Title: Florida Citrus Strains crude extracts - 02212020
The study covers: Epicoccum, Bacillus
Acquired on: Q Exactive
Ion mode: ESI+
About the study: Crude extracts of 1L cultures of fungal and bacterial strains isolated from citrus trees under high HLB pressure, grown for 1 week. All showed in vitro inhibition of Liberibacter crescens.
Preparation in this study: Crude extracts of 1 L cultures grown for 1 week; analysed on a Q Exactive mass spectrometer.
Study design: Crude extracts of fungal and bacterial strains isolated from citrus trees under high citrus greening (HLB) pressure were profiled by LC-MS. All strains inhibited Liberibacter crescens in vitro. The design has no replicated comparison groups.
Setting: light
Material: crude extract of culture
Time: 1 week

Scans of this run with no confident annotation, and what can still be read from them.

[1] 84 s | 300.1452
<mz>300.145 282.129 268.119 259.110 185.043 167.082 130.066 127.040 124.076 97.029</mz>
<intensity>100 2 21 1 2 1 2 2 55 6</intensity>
<ann>"C14H22NO6+ (precursor)" "" "C13H18NO5+ (CH4O lost)" "" "" "" "C9H8N+" "" "C7H10NO+" "C5H5O2+"</ann>
Annotation: Ion C14H22NO6+, likely [M+H]+ of C14H21NO6; structure open. Estimated probability 0.86.

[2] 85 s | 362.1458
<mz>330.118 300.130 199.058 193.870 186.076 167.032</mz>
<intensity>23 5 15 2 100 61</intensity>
<ann>"C13H17N5NaO4+ (CH4O lost)" "" "C7H12NaO5+" "" "C7H9N5Na+" "C6H8NaO4+"</ann>
Annotation: Ion C14H21N5NaO5+, likely [M+Na]+ of C14H21N5O5; structure open. Another ion of the same compound would help confirm this. Estimated probability 0.74.

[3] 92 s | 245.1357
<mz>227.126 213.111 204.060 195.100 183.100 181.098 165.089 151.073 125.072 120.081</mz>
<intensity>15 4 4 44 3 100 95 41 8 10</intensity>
<ann>"C8H15N6O2+ (H2O lost)" "" "" "C7H11N6O+ (CH6O2 lost)" "" "" "C6H9N6+ (C2H8O3 lost)" "" "C6H9N2O+" ""</ann>
Annotation: Ion formula probably C8H17N6O3+. Estimated probability 0.69.
Ranked candidates for C8H16N6O3 [M+H]+: COCN(COC)c1nc(N)nc(NCO)n1: 0.26; COCNc1nc(NCO)nc(NCOC)n1: 0.24; something else: 0.50

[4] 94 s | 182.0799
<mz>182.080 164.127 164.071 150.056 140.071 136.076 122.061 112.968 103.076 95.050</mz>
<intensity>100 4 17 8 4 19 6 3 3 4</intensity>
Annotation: Small ions: 140.071 C7H10NO2+, 103.076 C5H11O2+. No formula scored well. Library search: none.

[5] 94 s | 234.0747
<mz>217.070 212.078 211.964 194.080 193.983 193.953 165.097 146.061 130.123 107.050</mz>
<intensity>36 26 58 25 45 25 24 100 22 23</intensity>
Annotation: Ion formula probably C10H13NNaO4+. Much of the strong signal is not assigned to this ion.

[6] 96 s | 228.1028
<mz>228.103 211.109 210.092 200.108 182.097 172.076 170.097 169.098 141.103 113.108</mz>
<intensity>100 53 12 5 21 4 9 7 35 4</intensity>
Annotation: Ion formula probably C14H14NO2+.

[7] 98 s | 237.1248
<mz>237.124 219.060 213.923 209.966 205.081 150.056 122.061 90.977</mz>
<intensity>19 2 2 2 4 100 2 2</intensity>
<ann>"C12H17N2O3+ (precursor)" "" "" "" "" "C8H8NO2+ (C4H9NO lost)" "" ""</ann>
Annotation: Ion formula probably C12H17N2O3+. Estimated probability 0.68.

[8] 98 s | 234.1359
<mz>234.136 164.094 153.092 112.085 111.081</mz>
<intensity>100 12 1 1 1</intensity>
<ann>"C11H16N5O+ (precursor)" "C7H10N5+ (C4H6O lost)" "" "" "C7H11O+"</ann>
Annotation: Ion C11H16N5O+, likely [M+H]+ of C11H15N5O; structure open. Estimated probability 0.71.

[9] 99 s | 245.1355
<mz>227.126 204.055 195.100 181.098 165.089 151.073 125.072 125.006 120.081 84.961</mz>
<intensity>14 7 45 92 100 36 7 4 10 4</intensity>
<ann>"C8H15N6O2+ (H2O lost)" "" "C7H11N6O+ (CH6O2 lost)" "" "C6H9N6+ (C2H8O3 lost)" "" "C6H9N2O+" "" "" ""</ann>
Annotation: Ion formula probably C8H17N6O3+. Estimated probability 0.69.
Ranked candidates for C8H16N6O3 [M+H]+: COCN(COC)c1nc(N)nc(NCO)n1: 0.26; COCNc1nc(NCO)nc(NCOC)n1: 0.24; something else: 0.50

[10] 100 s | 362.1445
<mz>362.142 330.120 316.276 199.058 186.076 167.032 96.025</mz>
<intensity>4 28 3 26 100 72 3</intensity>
<ann>"C14H21N5NaO5+ (precursor)" "C13H17N5NaO4+ (CH4O lost)" "" "C7H12NaO5+" "C7H9N5Na+" "C6H8NaO4+" ""</ann>
Annotation: Ion C14H21N5NaO5+, likely [M+Na]+ of C14H21N5O5; structure open. Another ion of the same compound would help confirm this. Estimated probability 0.80.

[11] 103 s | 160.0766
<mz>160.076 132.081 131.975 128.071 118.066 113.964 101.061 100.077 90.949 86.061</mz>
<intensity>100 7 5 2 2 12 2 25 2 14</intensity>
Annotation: Ion C10H10NO+, likely [M+H]+ of C10H9NO; structure open.

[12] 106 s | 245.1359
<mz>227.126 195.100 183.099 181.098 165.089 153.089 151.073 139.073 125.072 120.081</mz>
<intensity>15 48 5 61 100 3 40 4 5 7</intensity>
<ann>"C8H15N6O2+ (H2O lost)" "C7H11N6O+ (CH6O2 lost)" "" "" "C6H9N6+ (C2H8O3 lost)" "" "" "" "C6H9N2O+" ""</ann>
Annotation: Ion formula probably C8H17N6O3+. Estimated probability 0.69.
Ranked candidates for C8H16N6O3 [M+H]+: COCN(COC)c1nc(N)nc(NCO)n1: 0.26; COCNc1nc(NCO)nc(NCOC)n1: 0.24; something else: 0.50

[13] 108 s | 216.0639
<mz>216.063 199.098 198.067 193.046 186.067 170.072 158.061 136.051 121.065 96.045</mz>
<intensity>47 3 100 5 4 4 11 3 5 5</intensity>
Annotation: Ion formula probably C10H11NNaO3+. Another ion of the same compound would help confirm this.

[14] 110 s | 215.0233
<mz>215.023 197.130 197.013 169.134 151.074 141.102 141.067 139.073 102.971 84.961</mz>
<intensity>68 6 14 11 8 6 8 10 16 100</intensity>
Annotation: Mass differences fit H2O to 197.013. No formula scored well. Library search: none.

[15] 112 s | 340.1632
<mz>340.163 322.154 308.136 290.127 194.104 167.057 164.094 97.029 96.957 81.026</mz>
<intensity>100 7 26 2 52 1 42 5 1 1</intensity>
<ann>"C14H22N5O5+ (precursor)" "C14H20N5O4+ (H2O lost)" "C13H18N5O4+ (CH4O lost)" "C13H16N5O3+ (CH6O2 lost)" "C8H12N5O+" "" "C7H10N5+" "C5H5O2+" "" ""</ann>
Annotation: Ion C14H22N5O5+, likely [M+H]+ of C14H21N5O5; structure open. Estimated probability 0.86.

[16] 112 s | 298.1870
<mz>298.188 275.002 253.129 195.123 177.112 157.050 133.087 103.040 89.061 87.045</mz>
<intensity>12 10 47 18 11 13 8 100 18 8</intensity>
<ann>"C12H28NO7+ (precursor)" "" "C10H21O7+ (C2H7N lost)" "C8H19O5+" "C8H17O4+" "C7H9O4+" "C6H13O3+" "C4H7O3+" "C4H9O2+" "C4H7O2+"</ann>
Annotation: Ion C12H28NO7+, likely [M+NH4]+ of C12H24O7; structure open. A better scan would help confirm this. Estimated probability 0.85.
Ranked candidates for C12H24O7 [M+NH4]+: CCOC(=O)COCCOCCOCCOCCO: 0.39; something else: 0.61

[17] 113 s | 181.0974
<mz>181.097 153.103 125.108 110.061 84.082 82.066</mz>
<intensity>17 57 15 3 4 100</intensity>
<ann>"C9H13N2O2+ (precursor)" "C8H13N2O+ (CO lost)" "C7H13N2+ (C2O2 lost)" "" "" "C5H8N+ (C4H5NO2 lost)"</ann>
Annotation: Ion formula probably C9H13N2O2+. Another ion of the same compound would help confirm this. Estimated probability 0.85.

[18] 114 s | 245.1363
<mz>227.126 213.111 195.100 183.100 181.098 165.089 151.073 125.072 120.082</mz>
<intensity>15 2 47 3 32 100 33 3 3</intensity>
<ann>"C8H15N6O2+ (H2O lost)" "" "C7H11N6O+ (CH6O2 lost)" "" "" "C6H9N6+ (C2H8O3 lost)" "" "" ""</ann>
Annotation: Ion formula probably C8H17N6O3+. Estimated probability 0.69.
Ranked candidates for C8H16N6O3 [M+H]+: COCN(COC)c1nc(N)nc(NCO)n1: 0.26; COCNc1nc(NCO)nc(NCOC)n1: 0.24; something else: 0.50

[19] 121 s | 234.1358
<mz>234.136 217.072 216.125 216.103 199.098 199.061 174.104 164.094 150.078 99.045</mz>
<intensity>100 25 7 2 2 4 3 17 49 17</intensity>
<ann>"C11H16N5O+ (precursor)" "" "C11H14N5+ (H2O lost)" "" "C11H11N4+ (H2O + NH3 lost)" "" "C10H12N3+ (CH4N2O lost)" "C7H10N5+ (C4H6O lost)" "C6H8N5+ (C5H8O lost)" ""</ann>
Annotation: Ion C11H16N5O+, likely [M+H]+ of C11H15N5O; structure open. Estimated probability 0.77.

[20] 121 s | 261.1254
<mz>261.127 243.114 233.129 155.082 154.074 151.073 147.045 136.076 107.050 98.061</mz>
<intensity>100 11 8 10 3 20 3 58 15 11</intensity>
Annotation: Small ions: 155.082 C7H11N2O2+, 136.076 C8H10NO+, 107.050 C7H7O+, 98.061 C5H8NO+. No formula scored well. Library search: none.

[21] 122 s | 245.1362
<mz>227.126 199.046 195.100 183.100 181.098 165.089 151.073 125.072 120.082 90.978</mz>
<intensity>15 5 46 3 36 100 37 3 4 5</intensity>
<ann>"C8H15N6O2+ (H2O lost)" "" "C7H11N6O+ (CH6O2 lost)" "" "C7H11N5O+•" "C6H9N6+ (C2H8O3 lost)" "" "" "" ""</ann>
Annotation: Ion formula probably C8H17N6O3+. Estimated probability 0.69.
Ranked candidates for C8H16N6O3 [M+H]+: COCN(COC)c1nc(N)nc(NCO)n1: 0.26; COCNc1nc(NCO)nc(NCOC)n1: 0.24; something else: 0.50

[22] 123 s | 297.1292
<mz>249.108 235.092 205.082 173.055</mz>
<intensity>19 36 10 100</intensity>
<ann>"C8H14N6NaO2+ (CH4O2 lost)" "C7H12N6NaO2+ (C2H6O2 lost)" "C6H10N6NaO+ (C3H8O3 lost)" ""</ann>
Annotation: Ion formula probably C9H18N6NaO4+. A better scan would help confirm this. Estimated probability 0.72.
Ranked candidates for C9H18N6O4 [M+Na]+: COCN(CO)c1nc(N)nc(N(CO)COC)n1 (in silico): 0.08; COCN(COC)c1nc(N)nc(N(CO)CO)n1: 0.05; COCNc1nc(NCOC)nc(N(CO)CO)n1: 0.04; something else: 0.83

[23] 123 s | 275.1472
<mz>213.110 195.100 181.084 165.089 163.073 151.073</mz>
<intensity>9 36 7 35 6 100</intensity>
<ann>"C7H13N6O2+ (C2H6O2 lost)" "C7H11N6O+ (C2H8O3 lost)" "C6H9N6O+ (C3H10O3 lost)" "C6H9N6+" "C6H7N6+" ""</ann>
Annotation: Ion formula probably C9H19N6O4+. Estimated probability 0.61.
Ranked candidates for C9H18N6O4 [M+H]+: COCN(CO)c1nc(N)nc(N(CO)COC)n1 (in silico): 0.09; COCN(COC)c1nc(N)nc(N(CO)CO)n1: 0.07; COCNc1nc(NCOC)nc(N(CO)CO)n1: 0.04; something else: 0.80

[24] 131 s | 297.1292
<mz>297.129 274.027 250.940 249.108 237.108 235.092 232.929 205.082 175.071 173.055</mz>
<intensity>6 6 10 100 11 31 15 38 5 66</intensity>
<ann>"C9H18N6NaO4+ (precursor)" "" "" "C8H14N6NaO2+ (CH4O2 lost)" "C7H14N6NaO2+ (C2H4O2 lost)" "C7H12N6NaO2+ (C2H6O2 lost)" "" "C6H10N6NaO+ (C3H8O3 lost)" "" ""</ann>
Annotation: Ion C9H18N6NaO4+, likely [M+Na]+ of C9H18N6O4; structure open. Estimated probability 0.73.
Ranked candidates for C9H18N6O4 [M+Na]+: COCN(CO)c1nc(N)nc(N(CO)COC)n1 (in silico): 0.12; COCN(COC)c1nc(N)nc(N(CO)CO)n1: 0.07; COCNc1nc(NCOC)nc(N(CO)CO)n1: 0.06; something else: 0.75

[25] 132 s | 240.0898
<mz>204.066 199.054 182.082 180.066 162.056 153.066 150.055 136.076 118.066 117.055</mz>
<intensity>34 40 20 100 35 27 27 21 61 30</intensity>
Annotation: Small ions: 136.076 C8H10NO+, 118.066 C8H8N+, 117.055 C5H9O3+. No formula scored well. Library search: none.

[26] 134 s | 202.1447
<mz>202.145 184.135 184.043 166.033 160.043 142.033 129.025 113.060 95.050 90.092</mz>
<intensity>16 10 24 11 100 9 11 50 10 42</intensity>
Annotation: Ion formula C10H20NO3+; adduct and structure open.

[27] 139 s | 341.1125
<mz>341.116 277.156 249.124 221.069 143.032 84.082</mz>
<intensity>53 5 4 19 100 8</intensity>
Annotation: Small ions: 84.082 C5H10N+. Ranked ion formulas (unconfirmed): C16H18N2NaO5+, score 0.10. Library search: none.

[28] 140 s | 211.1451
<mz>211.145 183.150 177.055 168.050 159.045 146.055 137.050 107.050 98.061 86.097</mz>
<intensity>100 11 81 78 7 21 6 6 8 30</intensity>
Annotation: Ion formula probably C11H19N2O2+. Much of the strong signal is not assigned to this ion.

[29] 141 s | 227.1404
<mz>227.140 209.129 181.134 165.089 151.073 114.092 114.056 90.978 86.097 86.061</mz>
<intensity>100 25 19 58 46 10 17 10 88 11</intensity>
<ann>"C11H19N2O3+ (precursor)" "C11H17N2O2+ (H2O lost)" "C10H17N2O+ (CH2O2 lost)" "" "" "C6H12NO+" "C5H8NO2+" "" "C5H12N+" "C4H8NO+"</ann>
Annotation: Ion C11H19N2O3+, likely [M+H]+ of C11H18N2O3; structure open. Estimated probability 0.76.

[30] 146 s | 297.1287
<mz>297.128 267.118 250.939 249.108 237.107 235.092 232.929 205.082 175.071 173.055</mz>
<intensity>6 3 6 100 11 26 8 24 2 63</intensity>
<ann>"C9H18N6NaO4+ (precursor)" "" "" "C8H14N6NaO2+ (CH4O2 lost)" "" "C7H12N6NaO2+ (C2H6O2 lost)" "" "C6H10N6NaO+ (C3H8O3 lost)" "" ""</ann>
Annotation: Ion C9H18N6NaO4+, likely [M+Na]+ of C9H18N6O4; structure open. Estimated probability 0.73.
Ranked candidates for C9H18N6O4 [M+Na]+: COCN(CO)c1nc(N)nc(N(CO)COC)n1 (in silico): 0.12; COCN(COC)c1nc(N)nc(N(CO)CO)n1: 0.07; COCNc1nc(NCOC)nc(N(CO)CO)n1: 0.06; something else: 0.75

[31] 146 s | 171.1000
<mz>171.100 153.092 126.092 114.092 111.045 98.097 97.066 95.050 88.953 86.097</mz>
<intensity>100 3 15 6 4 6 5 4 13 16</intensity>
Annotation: Small ions: 126.092 C7H12NO+, 114.092 C6H12NO+, 111.045 C6H7O2+, 98.097 C6H12N+, 97.066 C6H9O+, 95.050 C6H7O+. No formula scored well. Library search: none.

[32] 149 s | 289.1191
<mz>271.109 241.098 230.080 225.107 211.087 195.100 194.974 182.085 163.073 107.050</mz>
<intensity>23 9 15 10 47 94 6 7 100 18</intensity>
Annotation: Mass differences fit H2O to 271.109. Small ions: 107.050 C7H7O+. No formula scored well. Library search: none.

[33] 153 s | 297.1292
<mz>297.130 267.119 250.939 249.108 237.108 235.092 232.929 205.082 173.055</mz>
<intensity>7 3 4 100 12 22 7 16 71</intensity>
<ann>"C9H18N6NaO4+ (precursor)" "" "" "C8H14N6NaO2+ (CH4O2 lost)" "C7H14N6NaO2+ (C2H4O2 lost)" "C7H12N6NaO2+ (C2H6O2 lost)" "" "C6H10N6NaO+ (C3H8O3 lost)" ""</ann>
Annotation: Ion C9H18N6NaO4+, likely [M+Na]+ of C9H18N6O4; structure open. Estimated probability 0.73.
Ranked candidates for C9H18N6O4 [M+Na]+: COCN(CO)c1nc(N)nc(N(CO)COC)n1 (in silico): 0.12; COCN(COC)c1nc(N)nc(N(CO)CO)n1: 0.07; COCNc1nc(NCOC)nc(N(CO)CO)n1: 0.06; something else: 0.75

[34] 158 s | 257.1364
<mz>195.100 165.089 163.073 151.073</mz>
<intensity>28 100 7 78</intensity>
<ann>"C7H11N6O+ (C2H6O2 lost)" "C6H9N6+ (C3H8O3 lost)" "C6H7N6+ (C3H10O3 lost)" ""</ann>
Annotation: Ion formula probably C9H17N6O3+. Estimated probability 0.64.
Ranked candidates for C9H16N6O3 [M+H]+: COCNc1nc(NCC=O)nc(NCOC)n1: 0.11; N-[4,6-bis(methoxymethylamino)-1,3,5-triazin-2-yl]acetamide, COCNc1nc(NCOC)nc(NC(C)=O)n1: 0.05; something else: 0.84
